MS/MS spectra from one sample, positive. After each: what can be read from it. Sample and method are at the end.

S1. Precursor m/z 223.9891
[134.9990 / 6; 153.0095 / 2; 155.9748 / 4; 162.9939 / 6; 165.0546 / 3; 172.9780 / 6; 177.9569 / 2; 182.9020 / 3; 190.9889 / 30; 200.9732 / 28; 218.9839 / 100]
Reads as inorganic or metal-containing ion. Observed at 33 s.

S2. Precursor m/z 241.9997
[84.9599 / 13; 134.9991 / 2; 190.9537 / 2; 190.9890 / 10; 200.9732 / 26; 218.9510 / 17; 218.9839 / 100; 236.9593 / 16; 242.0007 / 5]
Reads as inorganic or metal-containing ion. Observed at 34 s.

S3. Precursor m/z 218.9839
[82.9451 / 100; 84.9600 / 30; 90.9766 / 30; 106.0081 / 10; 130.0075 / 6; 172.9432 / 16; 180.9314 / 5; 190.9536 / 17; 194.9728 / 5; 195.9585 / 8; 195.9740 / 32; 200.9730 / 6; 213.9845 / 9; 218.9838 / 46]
Reads as inorganic or metal-containing ion. This scan alone may not settle the call. Observed at 34 s.

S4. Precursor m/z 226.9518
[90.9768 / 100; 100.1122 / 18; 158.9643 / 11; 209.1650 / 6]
Reads as inorganic or metal-containing ion. Observed at 37 s.

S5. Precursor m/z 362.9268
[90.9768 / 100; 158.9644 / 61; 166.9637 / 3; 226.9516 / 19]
Reads as inorganic or metal-containing ion. Observed at 37 s.

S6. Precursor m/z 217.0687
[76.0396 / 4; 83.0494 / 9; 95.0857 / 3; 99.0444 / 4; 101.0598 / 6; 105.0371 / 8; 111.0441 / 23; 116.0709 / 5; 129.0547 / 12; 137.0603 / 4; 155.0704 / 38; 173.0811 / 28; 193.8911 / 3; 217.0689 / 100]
Tentative composition C7H14NaO6+. This scan alone may not settle the call. Observed at 41 s.

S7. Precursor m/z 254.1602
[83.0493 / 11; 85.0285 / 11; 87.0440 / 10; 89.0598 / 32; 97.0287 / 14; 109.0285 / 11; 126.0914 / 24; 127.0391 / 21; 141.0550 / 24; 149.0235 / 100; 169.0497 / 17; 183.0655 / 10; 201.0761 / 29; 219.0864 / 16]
Low-mass fragments fit 89.0598 C4H9O2+. Observed at 51 s.

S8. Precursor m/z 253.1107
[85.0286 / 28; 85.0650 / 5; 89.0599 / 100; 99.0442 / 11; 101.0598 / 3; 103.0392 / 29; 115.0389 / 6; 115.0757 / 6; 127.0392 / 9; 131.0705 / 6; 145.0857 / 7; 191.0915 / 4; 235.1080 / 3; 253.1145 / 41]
Formula candidates: C10H21O5S+ (92% of fragment height). Low-mass fragments fit 131.0705 C6H11O3+, 115.0757 C6H11O2+, 103.0392 C4H7O3+, 89.0599 C4H9O2+. Observed at 55 s.

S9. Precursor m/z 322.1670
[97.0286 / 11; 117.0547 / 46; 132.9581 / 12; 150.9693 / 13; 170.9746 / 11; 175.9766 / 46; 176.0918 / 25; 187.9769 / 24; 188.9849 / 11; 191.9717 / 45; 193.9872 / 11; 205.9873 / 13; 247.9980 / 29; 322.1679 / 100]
Low-mass fragments fit 117.0547 C5H9O3+, 97.0286 C5H5O2+. Observed at 56 s.

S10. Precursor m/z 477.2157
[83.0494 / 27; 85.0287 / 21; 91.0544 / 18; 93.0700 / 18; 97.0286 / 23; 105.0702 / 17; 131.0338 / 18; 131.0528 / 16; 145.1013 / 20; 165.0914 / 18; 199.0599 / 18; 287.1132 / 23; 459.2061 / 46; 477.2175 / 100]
Formula candidates: C22H37O9S+ (100% of fragment height). Precursor loses H2O to 459.2061. Low-mass fragments fit 145.1013 C11H13+, 105.0702 C8H9+, 97.0286 C5H5O2+, 93.0700 C7H9+, 91.0544 C7H7+, 85.0287 C4H5O2+, 83.0494 C5H7O+. Observed at 57 s.

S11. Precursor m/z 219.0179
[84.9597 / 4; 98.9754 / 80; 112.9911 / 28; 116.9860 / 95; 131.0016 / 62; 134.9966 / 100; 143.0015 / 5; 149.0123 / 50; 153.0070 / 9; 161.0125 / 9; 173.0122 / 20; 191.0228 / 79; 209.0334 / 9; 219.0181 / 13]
Probably not a sample metabolite as such: calcium adduct ion, CaC6H11O6+. Observed at 57 s.

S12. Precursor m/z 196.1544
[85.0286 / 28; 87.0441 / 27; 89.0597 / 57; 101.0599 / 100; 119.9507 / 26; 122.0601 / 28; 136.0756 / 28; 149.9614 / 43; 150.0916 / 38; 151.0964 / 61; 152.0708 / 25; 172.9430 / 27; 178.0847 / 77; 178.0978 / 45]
Tentative composition C8H22NO4+. This scan alone may not settle the call. Observed at 63 s.

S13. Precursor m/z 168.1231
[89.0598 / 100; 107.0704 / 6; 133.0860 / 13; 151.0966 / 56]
Likely Triethylene glycol, OCCOCCOCCO (C6H14O4, [M+NH4]+). Observed at 64 s.
Candidates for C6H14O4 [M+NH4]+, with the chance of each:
  Triethylene glycol, OCCOCCOCCO: 81%
  not listed: 19%

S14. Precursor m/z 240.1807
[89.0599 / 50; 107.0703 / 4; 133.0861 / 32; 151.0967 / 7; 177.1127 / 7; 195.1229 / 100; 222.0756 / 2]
Likely 3,6,9,12-Tetraoxatetradecan-1-ol, CCOCCOCCOCCOCCO (C10H22O5, [M+NH4]+). Observed at 104 s.
Candidates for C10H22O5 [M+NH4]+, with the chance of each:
  3,6,9,12-Tetraoxatetradecan-1-ol, CCOCCOCCOCCOCCO: 73%
  not listed: 27%

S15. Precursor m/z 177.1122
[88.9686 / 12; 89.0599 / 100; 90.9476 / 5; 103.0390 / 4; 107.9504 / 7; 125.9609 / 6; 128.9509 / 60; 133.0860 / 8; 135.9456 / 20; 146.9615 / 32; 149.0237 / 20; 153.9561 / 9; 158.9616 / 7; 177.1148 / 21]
The ion is C8H17O4+. Some main peaks are unassigned, so the spectrum may be mixed. Observed at 105 s.

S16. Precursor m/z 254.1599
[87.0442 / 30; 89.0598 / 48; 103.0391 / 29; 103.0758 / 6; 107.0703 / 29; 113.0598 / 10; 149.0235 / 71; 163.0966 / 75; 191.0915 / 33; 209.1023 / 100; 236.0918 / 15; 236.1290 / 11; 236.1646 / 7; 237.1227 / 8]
Tentative composition C10H24NO6+. Observed at 111 s.

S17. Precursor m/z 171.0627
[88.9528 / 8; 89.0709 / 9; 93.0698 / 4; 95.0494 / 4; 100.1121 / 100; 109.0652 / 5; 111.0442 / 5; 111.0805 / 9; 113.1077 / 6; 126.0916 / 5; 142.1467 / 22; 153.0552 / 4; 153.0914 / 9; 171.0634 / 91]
Tentative composition C6H12NaO4+. This spectrum alone may not be enough to confirm it. Some main peaks are unassigned, so the spectrum may be mixed. Observed at 113 s.

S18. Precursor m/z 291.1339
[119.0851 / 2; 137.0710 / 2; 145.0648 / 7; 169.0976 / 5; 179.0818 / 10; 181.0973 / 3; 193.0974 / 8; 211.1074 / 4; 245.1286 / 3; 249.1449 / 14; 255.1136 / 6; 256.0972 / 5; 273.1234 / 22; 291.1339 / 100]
C15H19N2O4+; most likely C15H18N2O4 as [M+H]+. No structure assigned. Observed at 114 s.

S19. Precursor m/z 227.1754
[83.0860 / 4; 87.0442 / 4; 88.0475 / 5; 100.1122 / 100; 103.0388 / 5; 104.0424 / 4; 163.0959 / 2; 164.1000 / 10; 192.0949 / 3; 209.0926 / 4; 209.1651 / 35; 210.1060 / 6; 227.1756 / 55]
Tentatively 1,8-diazacyclotetradecane-2,7-dione, O=C1CCCCC(=O)NCCCCCCN1 (C12H22N2O2, [M+H]+). Observed at 114 s.
Candidates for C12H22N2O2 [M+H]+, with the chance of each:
  1,8-diazacyclotetradecane-2,7-dione, O=C1CCCCC(=O)NCCCCCCN1: 62%
  not listed: 38%

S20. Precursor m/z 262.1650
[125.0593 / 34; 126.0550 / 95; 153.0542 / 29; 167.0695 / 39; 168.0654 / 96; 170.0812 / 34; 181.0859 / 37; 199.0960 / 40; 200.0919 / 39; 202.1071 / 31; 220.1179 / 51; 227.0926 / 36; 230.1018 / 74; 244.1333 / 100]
Tentative composition C12H24NO5+. This spectrum alone may not be enough to confirm it. Observed at 125 s.

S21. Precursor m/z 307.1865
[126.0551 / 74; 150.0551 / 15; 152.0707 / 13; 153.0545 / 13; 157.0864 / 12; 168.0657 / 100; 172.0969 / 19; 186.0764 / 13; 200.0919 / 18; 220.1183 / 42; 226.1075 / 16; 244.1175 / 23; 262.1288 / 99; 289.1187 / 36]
Precursor loses C2H7N to 262.1288. Low-mass fragments fit 172.0969 C8H14NO3+, 157.0864 C8H13O3+. Observed at 127 s.

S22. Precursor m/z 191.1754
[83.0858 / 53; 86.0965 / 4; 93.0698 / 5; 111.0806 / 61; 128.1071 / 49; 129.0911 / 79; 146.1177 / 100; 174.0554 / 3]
Tentative composition C9H23N2O2+. This spectrum alone may not be enough to confirm it. Observed at 131 s.
Candidates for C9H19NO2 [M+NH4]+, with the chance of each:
  N-(5-hydroxypentyl)butanamide, CCCC(=O)NCCCCCO: 30%
  not listed: 70%

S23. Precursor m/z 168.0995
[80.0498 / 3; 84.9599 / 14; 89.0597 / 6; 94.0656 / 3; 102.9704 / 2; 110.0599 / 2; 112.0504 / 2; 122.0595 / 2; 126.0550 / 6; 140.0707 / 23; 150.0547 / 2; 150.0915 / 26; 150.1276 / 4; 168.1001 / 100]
Low-mass fragments fit 112.0504 C4H6N3O+, 110.0599 C6H8NO+, 94.0656 C6H8N+, 89.0597 C4H9O2+. Observed at 131 s.

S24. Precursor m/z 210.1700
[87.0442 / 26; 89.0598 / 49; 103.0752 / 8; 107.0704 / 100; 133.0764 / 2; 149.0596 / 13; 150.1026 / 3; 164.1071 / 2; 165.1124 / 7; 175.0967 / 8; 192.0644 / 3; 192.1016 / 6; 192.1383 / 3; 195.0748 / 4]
Tentative composition C9H24NO4+. Observed at 133 s.

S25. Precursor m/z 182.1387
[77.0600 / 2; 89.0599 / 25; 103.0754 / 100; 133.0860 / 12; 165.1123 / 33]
Likely Triethylene glycol monomethyl ether, COCCOCCOCCO (C7H16O4, [M+NH4]+). Likely class: Organooxygen compounds. Observed at 133 s.
Candidates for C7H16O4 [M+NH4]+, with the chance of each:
  Triethylene glycol monomethyl ether, COCCOCCOCCO: 80%
  not listed: 20%

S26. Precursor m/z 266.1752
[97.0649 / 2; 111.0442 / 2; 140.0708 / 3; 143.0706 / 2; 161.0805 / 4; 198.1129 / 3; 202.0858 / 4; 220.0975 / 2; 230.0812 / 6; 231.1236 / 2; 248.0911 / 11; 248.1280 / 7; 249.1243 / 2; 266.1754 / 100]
Tentative composition C15H24NO3+. Observed at 146 s.

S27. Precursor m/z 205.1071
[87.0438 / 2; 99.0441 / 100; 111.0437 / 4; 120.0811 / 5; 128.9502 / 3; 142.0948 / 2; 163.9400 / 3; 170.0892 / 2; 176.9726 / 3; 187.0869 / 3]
C9H17O5+; most likely C9H16O5 as [M+H]+. No structure assigned. Observed at 151 s.

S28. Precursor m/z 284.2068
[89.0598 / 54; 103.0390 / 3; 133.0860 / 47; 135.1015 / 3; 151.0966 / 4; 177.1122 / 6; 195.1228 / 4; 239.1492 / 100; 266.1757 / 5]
Tentatively 3,6,9,12,15-Pentaoxaheptadecan-1-ol, CCOCCOCCOCCOCCOCCO (C12H26O6, [M+NH4]+). Observed at 152 s.
Candidates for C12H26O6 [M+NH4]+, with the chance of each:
  3,6,9,12,15-Pentaoxaheptadecan-1-ol, CCOCCOCCOCCOCCOCCO: 54%
  not listed: 46%

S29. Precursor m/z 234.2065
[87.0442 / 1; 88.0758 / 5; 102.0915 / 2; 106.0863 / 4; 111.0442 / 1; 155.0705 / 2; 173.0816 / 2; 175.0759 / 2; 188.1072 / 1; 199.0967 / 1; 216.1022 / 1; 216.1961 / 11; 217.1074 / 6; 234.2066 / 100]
Precursor loses H2O to 216.1961. Low-mass fragments fit 106.0863 C4H12NO2+, 102.0915 C5H12NO+, 88.0758 C4H10NO+. Observed at 152 s.

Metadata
Source given for the study: environmental samples
MS platform: Q Exactive
Setting: coral reef
Material: reef water dissolved organic matter
Study: Moorea2021 Diel PearlJam Recharge
Repository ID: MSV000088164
